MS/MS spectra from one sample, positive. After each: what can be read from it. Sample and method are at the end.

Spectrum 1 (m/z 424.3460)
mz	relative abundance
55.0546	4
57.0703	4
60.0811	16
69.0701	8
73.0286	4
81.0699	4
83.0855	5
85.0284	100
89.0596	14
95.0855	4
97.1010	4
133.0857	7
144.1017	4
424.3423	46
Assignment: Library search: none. No confident formula. Low-mass fragments fit 89.0596 C4H9O2+, 85.0284 C4H5O2+, 83.0855 C6H11+, 69.0701 C5H9+, 60.0811 C3H10N+. Observed at 6.8 min.

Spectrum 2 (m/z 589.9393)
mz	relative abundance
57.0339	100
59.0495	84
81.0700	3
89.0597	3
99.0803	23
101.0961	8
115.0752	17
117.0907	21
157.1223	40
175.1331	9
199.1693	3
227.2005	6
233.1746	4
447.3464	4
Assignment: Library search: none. No confident formula. Low-mass fragments fit 157.1223 C9H17O2+, 117.0907 C6H13O2+, 115.0752 C6H11O2+, 101.0961 C6H13O+, 99.0803 C6H11O+, 59.0495 C3H7O+, 57.0339 C3H5O+. Observed at 8.6 min.

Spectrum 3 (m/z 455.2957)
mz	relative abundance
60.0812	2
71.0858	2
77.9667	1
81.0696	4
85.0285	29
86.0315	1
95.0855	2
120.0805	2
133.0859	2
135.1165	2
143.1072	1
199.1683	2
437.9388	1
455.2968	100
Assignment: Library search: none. Formula candidates: C20H43N2O9+ (score 0.48, explains 81%). Low-mass fragments fit 135.1165 C10H15+, 120.0805 C8H10N+, 95.0855 C7H11+, 85.0285 C4H5O2+, 81.0696 C6H9+, 71.0858 C5H11+, 60.0812 C3H10N+. Observed at 7.9 min.

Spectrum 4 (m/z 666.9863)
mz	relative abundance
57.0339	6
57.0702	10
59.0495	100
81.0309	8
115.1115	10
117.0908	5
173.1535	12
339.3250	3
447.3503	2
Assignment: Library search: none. No confident formula. Low-mass fragments fit 173.1535 C10H21O2+, 117.0908 C6H13O2+, 115.1115 C7H15O+, 59.0495 C3H7O+, 57.0702 C4H9+, 57.0339 C3H5O+. Observed at 9.3 min.

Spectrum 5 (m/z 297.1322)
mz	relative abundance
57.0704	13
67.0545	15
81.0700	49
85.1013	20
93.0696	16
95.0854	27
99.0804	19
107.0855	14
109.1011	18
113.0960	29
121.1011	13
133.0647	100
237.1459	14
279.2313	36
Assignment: C15H21O6+; most likely C15H20O6 as [M+H]+. No structure assigned. Estimated probability 0.87. Observed at 5.4 min.
Peak formulas, by exact mass: 57.0704 C4H9+; 67.0545 C5H7+; 81.0700 C6H9+; 85.1013 C6H13+; 93.0696 C7H9+; 95.0854 C7H11+; 99.0804 C6H11O+; 107.0855 C8H11+; 109.1011 C8H13+; 113.0960 C7H13O+; 121.1011 C9H13+; 133.0647 C9H9O+

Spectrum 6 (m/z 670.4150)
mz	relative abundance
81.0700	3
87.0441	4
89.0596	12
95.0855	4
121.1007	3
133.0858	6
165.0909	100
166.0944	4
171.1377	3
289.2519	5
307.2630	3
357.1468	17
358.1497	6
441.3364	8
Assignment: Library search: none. Formula candidates: C35H60NO11+ (score 0.70, explains 96%). If right, neutral C35H56O11, [M+NH4]+. If C35H60NO11+: assigned ions: 441.3364 C29H45O3+, 357.1468 C24H21O3+, 289.2519 C20H33O+, 165.0909 C10H13O2+, 89.0596 C4H9O2+, 87.0441 C4H7O2+. Observed at 5.6 min.

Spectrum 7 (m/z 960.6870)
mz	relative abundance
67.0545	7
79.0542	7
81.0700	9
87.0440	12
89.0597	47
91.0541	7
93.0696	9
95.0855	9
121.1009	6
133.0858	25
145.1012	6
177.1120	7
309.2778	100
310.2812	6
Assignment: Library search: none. No confident formula. Low-mass fragments fit 145.1012 C11H13+, 121.1009 C9H13+, 95.0855 C7H11+, 93.0696 C7H9+, 91.0541 C7H7+, 89.0597 C4H9O2+, 87.0440 C4H7O2+, 81.0700 C6H9+, 79.0542 C6H7+, 67.0545 C5H7+. Observed at 7.9 min.

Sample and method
Species: Homo sapiens
Mass spectrometer: Q Exactive
Study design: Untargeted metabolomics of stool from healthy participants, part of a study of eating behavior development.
Extract: ethanol-water (9:1)
Clinical group: healthy
Method: C18 RP-UHPLC, Q Exactive, positive mode
Material: stool
Data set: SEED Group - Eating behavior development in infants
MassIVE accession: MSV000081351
